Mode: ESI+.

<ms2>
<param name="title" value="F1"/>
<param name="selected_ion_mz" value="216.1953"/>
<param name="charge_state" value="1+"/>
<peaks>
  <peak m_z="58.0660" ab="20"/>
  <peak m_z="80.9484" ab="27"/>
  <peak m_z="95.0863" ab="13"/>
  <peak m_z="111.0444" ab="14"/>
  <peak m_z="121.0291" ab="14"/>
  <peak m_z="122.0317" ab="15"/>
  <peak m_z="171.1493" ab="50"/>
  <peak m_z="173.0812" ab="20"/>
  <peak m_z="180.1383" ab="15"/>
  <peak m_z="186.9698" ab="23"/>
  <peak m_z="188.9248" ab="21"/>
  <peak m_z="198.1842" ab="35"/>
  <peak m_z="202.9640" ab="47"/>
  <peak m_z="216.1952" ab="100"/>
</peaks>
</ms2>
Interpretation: The ion is C12H26NO2+. Much of the strong signal is not assigned to this ion. RT 552 s. Energy setting: 30.

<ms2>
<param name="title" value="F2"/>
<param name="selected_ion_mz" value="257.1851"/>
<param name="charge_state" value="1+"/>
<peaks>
  <peak m_z="58.0660" ab="43" assignment="C3H8N+"/>
  <peak m_z="73.0402" ab="64" assignment="C2H5N2O+"/>
  <peak m_z="81.0707" ab="46" assignment="C6H9+"/>
  <peak m_z="95.0863" ab="100" assignment="C7H11+"/>
  <peak m_z="109.1015" ab="60" assignment="C8H13+"/>
  <peak m_z="110.0610" ab="25" assignment="C6H8NO+"/>
  <peak m_z="111.0444" ab="25" assignment="C6H7O2+"/>
  <peak m_z="151.1489" ab="98" assignment="C11H19+"/>
  <peak m_z="162.8998" ab="39"/>
  <peak m_z="194.1539" ab="49" assignment="C12H20NO+"/>
  <peak m_z="211.1805" ab="26" assignment="C12H23N2O+"/>
  <peak m_z="221.1174" ab="25"/>
  <peak m_z="229.9263" ab="74"/>
  <peak m_z="241.1436" ab="37"/>
</peaks>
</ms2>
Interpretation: Ion formula probably C13H25N2O3+. (p = 0.72). RT 554 s. Energy setting: 30.

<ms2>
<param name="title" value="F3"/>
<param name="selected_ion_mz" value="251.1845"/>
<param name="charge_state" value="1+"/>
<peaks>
  <peak m_z="57.0709" ab="6" assignment="C4H9+"/>
  <peak m_z="58.0660" ab="7"/>
  <peak m_z="59.0503" ab="100" assignment="C3H7O+"/>
  <peak m_z="69.0707" ab="6" assignment="C5H9+"/>
  <peak m_z="98.9846" ab="35"/>
  <peak m_z="109.1015" ab="4" assignment="C8H13+"/>
  <peak m_z="117.0918" ab="11" assignment="C6H13O2+"/>
  <peak m_z="123.0804" ab="5" assignment="C8H11O+"/>
  <peak m_z="191.1786" ab="6"/>
</peaks>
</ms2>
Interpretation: Likely formula C12H26O5 ([M+H]+, ion C12H27O5+). Likely class: Organooxygen compounds. This scan alone may not settle the call. (p = 0.90). RT 561 s. Energy setting: 30.
Ranked candidates for C12H26O5 [M+H]+: 0.37 Tetrapropylene glycol, CC(O)COC(C)COC(C)COC(C)CO; 0.08 3-[3-[3-(3-hydroxypropoxy)propoxy]propoxy]propan-1-ol, OCCCOCCCOCCCOCCCO; 0.05 CC(O)COCC(C)OC(C)COCC(C)O; 0.05 CC(O)COC(C)COCC(C)OCC(C)O; 0.04 1-[2-[2-(2-hydroxypropoxy)propoxy]propoxy]propan-2-ol, CC(O)COCC(C)OCC(C)OCC(C)O; 0.41 other

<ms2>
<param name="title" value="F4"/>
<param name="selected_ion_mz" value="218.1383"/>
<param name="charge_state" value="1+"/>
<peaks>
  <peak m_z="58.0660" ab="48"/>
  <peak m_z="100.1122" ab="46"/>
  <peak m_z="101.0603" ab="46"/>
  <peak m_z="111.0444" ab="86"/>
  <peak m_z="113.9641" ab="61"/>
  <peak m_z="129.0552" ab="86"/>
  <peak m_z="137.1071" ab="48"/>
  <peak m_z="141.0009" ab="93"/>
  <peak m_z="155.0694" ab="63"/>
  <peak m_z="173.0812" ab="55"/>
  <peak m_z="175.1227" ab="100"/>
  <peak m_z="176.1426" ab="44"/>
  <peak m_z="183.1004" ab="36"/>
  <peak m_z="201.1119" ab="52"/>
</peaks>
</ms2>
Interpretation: The ion is C10H20NO4+. RT 580 s. Energy setting: 30.

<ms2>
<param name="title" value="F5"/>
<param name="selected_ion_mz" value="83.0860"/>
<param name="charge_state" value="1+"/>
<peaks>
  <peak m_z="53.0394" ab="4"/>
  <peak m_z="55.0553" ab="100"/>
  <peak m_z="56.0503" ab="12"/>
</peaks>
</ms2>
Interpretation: Losses from the precursor: C2H4 to 55.0553. No confident formula. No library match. RT 580 s. Energy setting: 30.

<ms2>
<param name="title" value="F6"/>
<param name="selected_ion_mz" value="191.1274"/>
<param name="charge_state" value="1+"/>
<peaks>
  <peak m_z="57.0709" ab="5" assignment="C4H9+"/>
  <peak m_z="59.0503" ab="8" assignment="C3H7O+"/>
  <peak m_z="73.0657" ab="100" assignment="C4H9O+"/>
  <peak m_z="101.0603" ab="62" assignment="C5H9O2+"/>
  <peak m_z="113.9639" ab="6"/>
  <peak m_z="127.9568" ab="6"/>
  <peak m_z="128.9509" ab="11"/>
  <peak m_z="145.9670" ab="15"/>
  <peak m_z="148.1128" ab="13"/>
  <peak m_z="163.9778" ab="6"/>
  <peak m_z="177.9564" ab="4"/>
</peaks>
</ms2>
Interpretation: Likely formula C9H18O4 ([M+H]+, ion C9H19O4+). This scan alone may not settle the call. (p = 0.86). RT 584 s. Energy setting: 30.

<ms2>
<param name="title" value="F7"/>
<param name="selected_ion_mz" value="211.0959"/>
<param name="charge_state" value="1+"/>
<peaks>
  <peak m_z="105.0338" ab="44" assignment="C7H5O+ benzoyl"/>
  <peak m_z="149.0595" ab="100" assignment="C9H9O2+ (*CCOC(=O)c1ccccc1)"/>
  <peak m_z="151.1122" ab="5"/>
</peaks>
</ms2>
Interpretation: [M+H]+ of C11H14O4, probably 2-(2-Hydroxyethoxy)ethyl benzoate, O=C(OCCOCCO)c1ccccc1. Likely class: Benzene and substituted derivatives. (p = 0.74). RT 585 s. Energy setting: 30.
Ranked candidates for C11H14O4 [M+H]+: 0.74 2-(2-Hydroxyethoxy)ethyl benzoate, O=C(OCCOCCO)c1ccccc1; 0.26 other

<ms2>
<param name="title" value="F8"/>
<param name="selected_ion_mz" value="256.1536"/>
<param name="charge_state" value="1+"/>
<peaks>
  <peak m_z="57.0709" ab="36" assignment="C4H9+"/>
  <peak m_z="69.0707" ab="37" assignment="C5H9+"/>
  <peak m_z="81.0707" ab="43" assignment="C6H9+"/>
  <peak m_z="83.0862" ab="39" assignment="C6H11+"/>
  <peak m_z="89.0605" ab="28" assignment="C4H9O2+"/>
  <peak m_z="95.0863" ab="40" assignment="C7H11+"/>
  <peak m_z="97.1018" ab="27" assignment="C7H13+"/>
  <peak m_z="109.1015" ab="25" assignment="C8H13+"/>
  <peak m_z="133.0866" ab="26" assignment="C6H13O3+"/>
  <peak m_z="149.1320" ab="24" assignment="C11H17+"/>
  <peak m_z="161.0968" ab="100" assignment="C11H13O+"/>
  <peak m_z="162.1002" ab="24"/>
  <peak m_z="179.1062" ab="26"/>
  <peak m_z="181.0867" ab="29" assignment="C10H13O3+"/>
</peaks>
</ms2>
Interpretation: Ion formula probably C13H22NO4+. (p = 0.87). RT 585 s. Energy setting: 30.

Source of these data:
Organism or sample type: Homo sapiens
MS platform: Agilent 6545 QTOF
Run details: strain: MDA-MB-231; extract: 80% methanol; genotype: KDM2B knockdown (shKDM2B); material: breast cancer cells; chromatography: Reversed phase; Agilent InfityLab Poroshell 120 SB-C18 (100 x 2.1mm, 2.7um)
Title: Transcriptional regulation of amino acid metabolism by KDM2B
